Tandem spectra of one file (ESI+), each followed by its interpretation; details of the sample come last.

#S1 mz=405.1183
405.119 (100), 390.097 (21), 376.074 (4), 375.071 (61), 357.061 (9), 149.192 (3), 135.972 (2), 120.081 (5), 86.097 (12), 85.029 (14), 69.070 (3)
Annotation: By mass alone: 120.081 C8H10N+, 86.097 C5H12N+, 85.029 C4H5O2+. Possible markers: 86.097 (leucine or isoleucine immonium). Candidate ion formulas, none certain: C21H17N4O5+ 0.08. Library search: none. Observed at 238 s.

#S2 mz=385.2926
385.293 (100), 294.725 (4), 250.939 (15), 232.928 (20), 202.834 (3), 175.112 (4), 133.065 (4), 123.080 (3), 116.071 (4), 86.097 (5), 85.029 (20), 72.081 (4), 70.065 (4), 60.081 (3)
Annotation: By mass alone: 116.071 C5H10NO2+, 86.097 C5H12N+, 85.029 C4H5O2+, 72.081 C4H10N+, 70.065 C4H8N+, 60.081 C3H10N+. Possible markers: 86.097 (leucine or isoleucine immonium), 85.029 (the acylcarnitine marker), 70.065 (proline immonium). No formula scored well. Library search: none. Observed at 236 s.

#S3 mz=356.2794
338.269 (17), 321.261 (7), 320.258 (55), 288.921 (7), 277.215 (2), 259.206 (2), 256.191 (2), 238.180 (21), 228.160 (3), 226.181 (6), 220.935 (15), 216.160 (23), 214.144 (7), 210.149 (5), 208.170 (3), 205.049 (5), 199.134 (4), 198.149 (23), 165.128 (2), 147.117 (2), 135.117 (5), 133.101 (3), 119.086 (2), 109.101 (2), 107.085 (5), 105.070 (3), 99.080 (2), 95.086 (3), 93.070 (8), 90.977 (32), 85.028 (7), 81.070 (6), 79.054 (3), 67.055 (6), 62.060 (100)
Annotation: A weak lead: NAE 18:2;O2, C20H37NO4, [M+H]+. (p = 0.57). Observed at 234 s.
Assigned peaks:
62.060: C2H8NO+
67.055: C5H7+
81.070: C6H9+
85.028: C4H5O2+
93.070: C7H9+
107.085: C8H11+
135.117: C10H15+
198.149: C11H20NO2+
199.134: C11H19O3+
210.149: C12H20NO2+
214.144: C11H20NO3+
216.160: C11H22NO3+
226.181: C13H24NO2+
238.180: C14H24NO2+
320.258: C20H34NO2+ (loss of 2 H2O)
338.269: C20H36NO3+ (loss of H2O)

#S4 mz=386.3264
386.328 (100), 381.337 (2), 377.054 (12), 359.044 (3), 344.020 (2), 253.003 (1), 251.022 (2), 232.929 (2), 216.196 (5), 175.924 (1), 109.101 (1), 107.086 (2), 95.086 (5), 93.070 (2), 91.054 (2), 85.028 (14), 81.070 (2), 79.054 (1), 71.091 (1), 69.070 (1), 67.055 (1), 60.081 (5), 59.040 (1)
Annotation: Ion formula probably C22H44NO4+. (p = 0.77). Observed at 254 s.
Assigned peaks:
60.081: C3H10N+
67.055: C5H7+
69.070: C5H9+
79.054: C6H7+
81.070: C6H9+
85.028: C4H5O2+
91.054: C7H7+
93.070: C7H9+
95.086: C7H11+
107.086: C8H11+
109.101: C8H13+
216.196: C12H26NO2+
386.328: precursor

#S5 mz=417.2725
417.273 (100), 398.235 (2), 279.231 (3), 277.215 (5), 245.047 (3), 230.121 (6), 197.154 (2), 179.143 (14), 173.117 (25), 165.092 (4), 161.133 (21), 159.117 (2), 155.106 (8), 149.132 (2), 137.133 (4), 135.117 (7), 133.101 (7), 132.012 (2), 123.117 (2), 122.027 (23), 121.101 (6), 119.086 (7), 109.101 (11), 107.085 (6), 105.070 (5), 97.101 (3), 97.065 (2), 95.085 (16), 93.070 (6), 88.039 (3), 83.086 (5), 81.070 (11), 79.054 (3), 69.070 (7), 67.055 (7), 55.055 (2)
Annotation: Ion C22H38N2NaO4+, likely [M+Na]+ of C22H38N2O4; structure open. Another ion of the same compound would help confirm this. (p = 0.77). Observed at 268 s.
Assigned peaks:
55.055: C4H7+
67.055: C5H7+
69.070: C5H9+
79.054: C6H7+
81.070: C6H9+
83.086: C6H11+
88.039: C3H6NO2+
93.070: C7H9+
95.085: C7H11+
97.065: C6H9O+
97.101: C7H13+
105.070: C8H9+
107.085: C8H11+
109.101: C8H13+
119.086: C9H11+
121.101: C9H13+
123.117: C9H15+
133.101: C10H13+
135.117: C10H15+
137.133: C10H17+
149.132: C11H17+
155.106: C9H15O2+
159.117: C12H15+
161.133: C12H17+
165.092: C10H13O2+
173.117: C9H17O3+
179.143: C12H19O+
197.154: C12H21O2+
277.215: C16H30NaO2+
279.231: C16H32NaO2+
417.273: precursor

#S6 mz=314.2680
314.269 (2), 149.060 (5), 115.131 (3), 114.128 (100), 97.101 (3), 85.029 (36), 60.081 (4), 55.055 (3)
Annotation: Ion formula probably C18H36NO3+. (p = 0.77). Observed at 266 s.
Assigned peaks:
85.029: C4H5O2+
114.128: C7H16N+
314.269: precursor

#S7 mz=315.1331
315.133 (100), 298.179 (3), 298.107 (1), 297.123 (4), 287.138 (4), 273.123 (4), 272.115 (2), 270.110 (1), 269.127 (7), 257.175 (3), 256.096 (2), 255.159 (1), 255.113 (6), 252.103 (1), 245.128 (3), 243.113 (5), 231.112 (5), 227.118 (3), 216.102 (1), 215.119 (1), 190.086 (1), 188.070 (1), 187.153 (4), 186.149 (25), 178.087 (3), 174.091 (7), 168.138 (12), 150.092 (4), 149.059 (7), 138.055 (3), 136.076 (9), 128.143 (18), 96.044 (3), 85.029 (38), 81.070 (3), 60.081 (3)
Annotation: Ion formula probably C17H19N2O4+. (p = 0.54). Observed at 268 s.
Assigned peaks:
60.081: C3H10N+
81.070: C6H9+
85.029: C4H5O2+
96.044: C5H6NO+
136.076: C8H10NO+
138.055: C7H8NO2+
149.059: C9H9O2+
150.092: C9H12NO+
174.091: C11H12NO+
178.087: C10H12NO2+
227.118: C14H15N2O+ (loss of C3H4O3)
231.112: C13H15N2O2+ (loss of C4H4O2)
243.113: C14H15N2O2+ (loss of C3H4O2)
245.128: C14H17N2O2+ (loss of C3H2O2)
255.113: C15H15N2O2+ (loss of C2H4O2)
273.123: C15H17N2O3+ (loss of C2H2O)
287.138: C16H19N2O3+ (loss of CO)
297.123: C17H17N2O3+ (loss of H2O)
315.133: precursor

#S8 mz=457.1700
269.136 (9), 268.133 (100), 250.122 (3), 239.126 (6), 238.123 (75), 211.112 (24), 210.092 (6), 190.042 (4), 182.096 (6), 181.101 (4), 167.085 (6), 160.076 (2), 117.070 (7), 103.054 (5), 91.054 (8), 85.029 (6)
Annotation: By mass alone: 117.070 C9H9+, 103.054 C8H7+, 91.054 C7H7+, 85.029 C4H5O2+. No formula scored well. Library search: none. Observed at 264 s.

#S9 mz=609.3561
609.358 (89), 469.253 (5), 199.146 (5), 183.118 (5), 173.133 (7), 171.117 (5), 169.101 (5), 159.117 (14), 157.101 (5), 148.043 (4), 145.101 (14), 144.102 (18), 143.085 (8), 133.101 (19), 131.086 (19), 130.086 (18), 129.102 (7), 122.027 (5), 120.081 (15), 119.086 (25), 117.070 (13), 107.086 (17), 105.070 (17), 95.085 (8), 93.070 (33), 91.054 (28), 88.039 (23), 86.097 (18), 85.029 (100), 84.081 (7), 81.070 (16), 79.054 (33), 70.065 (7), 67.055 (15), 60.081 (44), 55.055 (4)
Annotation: By mass alone: 173.133 C13H17+, 171.117 C13H15+, 159.117 C12H15+, 157.101 C12H13+, 145.101 C11H13+, 144.102 C7H14NO2+, 143.085 C11H11+, 133.101 C10H13+, 131.086 C10H11+, 130.086 C6H12NO2+, 129.102 C6H13N2O+, 120.081 C8H10N+, 119.086 C9H11+, 117.070 C9H9+, 107.086 C8H11+, 105.070 C8H9+, 95.085 C7H11+, 93.070 C7H9+, 91.054 C7H7+, 88.039 C3H6NO2+, 86.097 C5H12N+, 85.029 C4H5O2+, 84.081 C5H10N+, 81.070 C6H9+, 79.054 C6H7+, 70.065 C4H8N+, 67.055 C5H7+, 60.081 C3H10N+. Possible markers: 120.081 (phenylalanine immonium), 91.054 (benzyl or tropylium), 86.097 (leucine or isoleucine immonium). Candidate ion formulas, none certain: C32H53N2O7S+ 0.46. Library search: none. Observed at 257 s.

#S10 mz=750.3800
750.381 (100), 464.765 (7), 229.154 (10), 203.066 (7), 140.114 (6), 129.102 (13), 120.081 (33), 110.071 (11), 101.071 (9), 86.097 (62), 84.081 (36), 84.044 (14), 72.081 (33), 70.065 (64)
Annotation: By mass alone: 120.081 C8H10N+, 110.071 C5H8N3+, 101.071 C4H9N2O+, 86.097 C5H12N+, 84.081 C5H10N+, 84.044 C4H6NO+, 72.081 C4H10N+, 70.065 C4H8N+. Possible markers: 120.081 (phenylalanine immonium), 110.071 (histidine immonium), 86.097 (leucine or isoleucine immonium). No formula scored well. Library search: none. Observed at 242 s.

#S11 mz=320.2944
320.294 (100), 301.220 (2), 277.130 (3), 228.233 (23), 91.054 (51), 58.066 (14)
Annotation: Ion C21H38NO+, likely [M]+ of C21H38NO; structure open. (p = 0.94). Observed at 266 s.
Ranked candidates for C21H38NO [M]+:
benzyl-(12-hydroxydodecyl)-dimethylazanium, C[N+](C)(CCCCCCCCCCCCO)Cc1ccccc1, p=0.30
benzyl-(2-hydroxydodecyl)-dimethylazanium, CCCCCCCCCCC(O)C[N+](C)(C)Cc1ccccc1, p=0.12
benzyl-(11-hydroxydodecyl)-dimethylazanium, CC(O)CCCCCCCCCC[N+](C)(C)Cc1ccccc1, p=0.10
not listed, p=0.48
Assigned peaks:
58.066: C3H8N+
91.054: C7H7+
228.233: C14H30NO+ (loss of C7H8)
320.294: precursor

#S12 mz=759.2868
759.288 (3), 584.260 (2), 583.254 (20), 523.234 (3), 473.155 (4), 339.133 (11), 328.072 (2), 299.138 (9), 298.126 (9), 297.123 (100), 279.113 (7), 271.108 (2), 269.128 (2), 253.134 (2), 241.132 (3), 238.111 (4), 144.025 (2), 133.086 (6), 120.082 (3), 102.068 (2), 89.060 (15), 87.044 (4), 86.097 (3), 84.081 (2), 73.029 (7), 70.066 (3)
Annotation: Ion C39H43N4O12+, likely [M+H]+ of C39H42N4O12; structure open. Class: Tetrapyrroles and derivatives. (p = 0.86). Observed at 269 s.
Assigned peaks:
73.029: C3H5O2+
89.060: C4H9O2+
133.086: C6H13O3+
279.113: C17H15N2O2+
297.123: C17H17N2O3+
299.138: C17H19N2O3+
339.133: C19H19N2O4+
759.288: precursor

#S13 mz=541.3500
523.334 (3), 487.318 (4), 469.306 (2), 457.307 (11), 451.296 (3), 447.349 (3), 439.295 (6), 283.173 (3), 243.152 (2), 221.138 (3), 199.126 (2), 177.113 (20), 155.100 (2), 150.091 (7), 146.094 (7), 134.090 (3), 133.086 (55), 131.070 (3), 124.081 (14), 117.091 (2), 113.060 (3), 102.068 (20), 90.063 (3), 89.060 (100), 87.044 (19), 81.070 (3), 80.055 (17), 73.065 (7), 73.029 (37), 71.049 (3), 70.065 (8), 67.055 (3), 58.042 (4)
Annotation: By mass alone: 150.091 C9H12NO+, 133.086 C6H13O3+, 89.060 C4H9O2+, 87.044 C4H7O2+, 73.065 C4H9O+, 73.029 C3H5O2+, 70.065 C4H8N+. Possible markers: 133.086 (polyethylene glycol unit), 89.060 (polyethylene glycol unit). No formula scored well. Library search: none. Observed at 264 s.

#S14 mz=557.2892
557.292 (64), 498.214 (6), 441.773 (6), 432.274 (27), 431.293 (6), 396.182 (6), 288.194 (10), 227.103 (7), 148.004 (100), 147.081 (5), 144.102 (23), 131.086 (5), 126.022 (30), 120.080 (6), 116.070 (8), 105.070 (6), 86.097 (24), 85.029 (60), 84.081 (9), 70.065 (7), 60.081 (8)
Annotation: By mass alone: 144.102 C7H14NO2+, 120.080 C8H10N+, 116.070 C5H10NO2+, 105.070 C8H9+, 86.097 C5H12N+, 85.029 C4H5O2+, 84.081 C5H10N+, 70.065 C4H8N+, 60.081 C3H10N+. Possible markers: 86.097 (leucine or isoleucine immonium), 85.029 (the acylcarnitine marker). No formula scored well. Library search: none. Observed at 248 s.

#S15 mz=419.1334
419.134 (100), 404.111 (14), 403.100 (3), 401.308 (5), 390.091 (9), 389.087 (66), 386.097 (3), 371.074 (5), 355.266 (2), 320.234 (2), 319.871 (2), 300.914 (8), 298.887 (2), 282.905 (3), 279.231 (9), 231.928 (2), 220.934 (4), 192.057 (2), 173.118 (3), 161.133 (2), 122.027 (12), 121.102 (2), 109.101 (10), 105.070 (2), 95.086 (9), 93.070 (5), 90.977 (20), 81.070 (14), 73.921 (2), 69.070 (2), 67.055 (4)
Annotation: Ion C21H23O9+, likely [M+H]+ of C21H22O9; structure open. (p = 0.77). Observed at 265 s.
Ranked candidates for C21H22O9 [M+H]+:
Natsudaidain, COc1ccc(-c2oc3c(OC)c(OC)c(OC)c(OC)c3c(=O)c2O)cc1OC, p=0.11
8-Hydroxy-3,5,7,3',4',5'-hexamethoxyflavone, COc1cc(-c2oc3c(O)c(OC)cc(OC)c3c(=O)c2OC)cc(OC)c1OC, p=0.07
Gardenin A, COc1cc(-c2cc(=O)c3c(O)c(OC)c(OC)c(OC)c3o2)cc(OC)c1OC, p=0.05
4'-Hydroxy-3',5,5',6,7,8-hexamethoxyflavone, COc1cc(-c2cc(=O)c3c(OC)c(OC)c(OC)c(OC)c3o2)cc(OC)c1O, p=0.04
3'-Hydroxy-5,6,7,8,4',5'-hexamethoxyflavone, COc1cc(-c2cc(=O)c3c(OC)c(OC)c(OC)c(OC)c3o2)cc(O)c1OC, p=0.03
not listed, p=0.70
Assigned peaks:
67.055: C5H7+
81.070: C6H9+
93.070: C7H9+
95.086: C7H11+
109.101: C8H13+
173.118: C9H17O3+
389.087: C19H17O9+ (loss of C2H6)
404.111: C20H20O9+•
419.134: precursor

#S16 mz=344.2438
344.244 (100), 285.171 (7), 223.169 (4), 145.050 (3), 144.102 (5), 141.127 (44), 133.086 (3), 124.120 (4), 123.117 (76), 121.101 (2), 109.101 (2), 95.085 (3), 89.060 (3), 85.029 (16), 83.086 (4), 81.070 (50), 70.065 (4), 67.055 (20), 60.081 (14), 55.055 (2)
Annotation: Ion C18H34NO5+, likely [M+H]+ of C18H33NO5; structure open. (p = 0.85). Observed at 238 s.
Assigned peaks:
60.081: C3H10N+
67.055: C5H7+
70.065: C4H8N+
81.070: C6H9+
83.086: C6H11+
85.029: C4H5O2+
95.085: C7H11+
123.117: C9H15+
141.127: C9H17O+
144.102: C7H14NO2+
223.169: C14H23O2+
285.171: C15H25O5+ (loss of C3H9N)
344.244: precursor

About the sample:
Organism: Homo sapiens
Mass spectrometer: Q Exactive
Preparation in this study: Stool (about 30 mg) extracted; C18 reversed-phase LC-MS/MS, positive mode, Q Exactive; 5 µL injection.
Run details: method: C18 reversed-phase, positive mode, Q Exactive; material: feces; clinical group: inflammatory bowel disease
Study: SEED - Hyperbaric
